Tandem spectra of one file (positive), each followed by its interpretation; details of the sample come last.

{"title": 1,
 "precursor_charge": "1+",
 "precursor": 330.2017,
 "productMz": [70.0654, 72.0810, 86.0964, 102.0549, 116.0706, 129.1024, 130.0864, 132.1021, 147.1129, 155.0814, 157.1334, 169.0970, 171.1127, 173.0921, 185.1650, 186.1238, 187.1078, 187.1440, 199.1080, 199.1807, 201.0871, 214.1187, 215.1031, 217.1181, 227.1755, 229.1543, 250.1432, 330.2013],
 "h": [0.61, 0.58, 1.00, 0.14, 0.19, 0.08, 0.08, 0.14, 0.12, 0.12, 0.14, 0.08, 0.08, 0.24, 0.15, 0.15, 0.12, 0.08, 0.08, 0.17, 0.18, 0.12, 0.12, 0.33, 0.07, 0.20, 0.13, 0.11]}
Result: Likely formula C15H27N3O5 ([M+H]+, ion C15H28N3O5+). (p = 0.85). RT = 76 s.
Annotated peaks: 70.0654 C4H8N+; 72.0810 C4H10N+; 86.0964 C5H12N+; 102.0549 C4H8NO2+; 116.0706 C5H10NO2+; 129.1024 C6H13N2O+; 130.0864 C6H12NO2+; 132.1021 C6H14NO2+; 147.1129 C6H15N2O2+; 155.0814 C7H11N2O2+; 157.1334 C8H17N2O+; 169.0970 C8H13N2O2+; 171.1127 C8H15N2O2+; 173.0921 C7H13N2O3+; 185.1650 C10H21N2O+; 186.1238 C8H16N3O2+; 187.1078 C8H15N2O3+; 187.1440 C9H19N2O2+; 199.1080 C9H15N2O3+; 199.1807 C11H23N2O+; 201.0871 C8H13N2O4+; 214.1187 C9H16N3O3+; 215.1031 C9H15N2O4+; 217.1181 C9H17N2O4+; 227.1755 C12H23N2O2+; 229.1543 C11H21N2O3+; 250.1432 C14H20NO3+ loss of CH8N2O2; 330.2013 C15H28N3O5+ (precursor)

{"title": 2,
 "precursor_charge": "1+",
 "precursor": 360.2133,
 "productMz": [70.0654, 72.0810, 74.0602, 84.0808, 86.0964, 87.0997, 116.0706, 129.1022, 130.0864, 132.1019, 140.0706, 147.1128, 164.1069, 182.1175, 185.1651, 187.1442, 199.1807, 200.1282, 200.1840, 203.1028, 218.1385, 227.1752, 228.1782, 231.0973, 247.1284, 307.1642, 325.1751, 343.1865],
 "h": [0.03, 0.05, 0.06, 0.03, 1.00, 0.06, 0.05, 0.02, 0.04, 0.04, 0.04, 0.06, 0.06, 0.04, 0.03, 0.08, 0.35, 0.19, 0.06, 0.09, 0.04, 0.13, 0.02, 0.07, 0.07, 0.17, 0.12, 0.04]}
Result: [M+H]+ of C16H29N3O6; a weak lead is Leu-Leu-Asp, CC(C)CC(N)C(=O)NC(CC(C)C)C(=O)NC(CC(=O)O)C(=O)O or something close to it. (p = 0.51). RT = 78 s.
Annotated peaks: 72.0810 C4H10N+; 74.0602 C3H8NO+; 86.0964 C5H12N+; 116.0706 C5H10NO2+; 147.1128 C6H15N2O2+; 164.1069 C10H14NO+; 182.1175 C10H16NO2+; 187.1442 C9H19N2O2+; 199.1807 C11H23N2O+; 200.1282 C10H18NO3+; 203.1028 C8H15N2O4+; 227.1752 C12H23N2O2+; 231.0973 C9H15N2O5+; 247.1284 C10H19N2O5+; 307.1642 C16H23N2O4+ loss of 2 H2O + NH3; 325.1751 C16H25N2O5+ loss of H2O + NH3
Ranked candidates for C16H29N3O6 [M+H]+: Leu-Leu-Asp, CC(C)CC(N)C(=O)NC(CC(C)C)C(=O)NC(CC(=O)O)C(=O)O: 30%; Leu-Ile-Asp, CCC(C)C(NC(=O)C(N)CC(C)C)C(=O)NC(CC(=O)O)C(=O)O: 7%; Ile-Leu-Asp, CCC(C)C(N)C(=O)NC(CC(C)C)C(=O)NC(CC(=O)O)C(=O)O: 5%; Ile-Ile-Asp, CCC(C)C(N)C(=O)NC(C(=O)NC(CC(=O)O)C(=O)O)C(C)CC: 5%; none of these: 53%

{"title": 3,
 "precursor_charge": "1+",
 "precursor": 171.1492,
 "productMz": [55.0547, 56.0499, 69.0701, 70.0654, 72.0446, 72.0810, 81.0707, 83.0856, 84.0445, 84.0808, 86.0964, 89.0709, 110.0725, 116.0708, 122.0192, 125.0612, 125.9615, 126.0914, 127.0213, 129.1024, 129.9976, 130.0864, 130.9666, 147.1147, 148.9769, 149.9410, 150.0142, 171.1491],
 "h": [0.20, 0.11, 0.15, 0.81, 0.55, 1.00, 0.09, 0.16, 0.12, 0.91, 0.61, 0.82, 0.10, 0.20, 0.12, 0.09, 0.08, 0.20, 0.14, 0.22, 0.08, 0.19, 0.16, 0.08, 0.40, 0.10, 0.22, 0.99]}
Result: Likely formula C9H18N2O ([M+H]+, ion C9H19N2O+). (p = 0.84). RT = 78 s.
Annotated peaks: 55.0547 C4H7+; 56.0499 C3H6N+; 69.0701 C5H9+; 70.0654 C4H8N+; 72.0446 C3H6NO+ loss of C6H13N; 72.0810 C4H10N+ loss of C5H9NO; 81.0707 C6H9+ loss of C3H10N2O; 83.0856 C6H11+ loss of C3H8N2O; 84.0445 C4H6NO+ loss of C5H13N; 84.0808 C5H10N+ loss of C4H9NO; 86.0964 C5H12N+ loss of C4H7NO; 89.0709 C3H9N2O+ loss of C6H10; 126.0914 C7H12NO+ loss of C2H7N; 129.1024 C6H13N2O+ loss of C3H6; 171.1491 C9H19N2O+ (precursor)

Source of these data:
Organism or sample type: Mus musculus
MS platform: Q Exactive
Method: RPLC positive mode Q Exactive
Genotype: Ldlr knockout
Material: feces
Time: age 14 weeks
Health: obstructive sleep apnea model
Treatment: intermittent hypoxia and hypercapnia
Medium: high-fat diet
Title: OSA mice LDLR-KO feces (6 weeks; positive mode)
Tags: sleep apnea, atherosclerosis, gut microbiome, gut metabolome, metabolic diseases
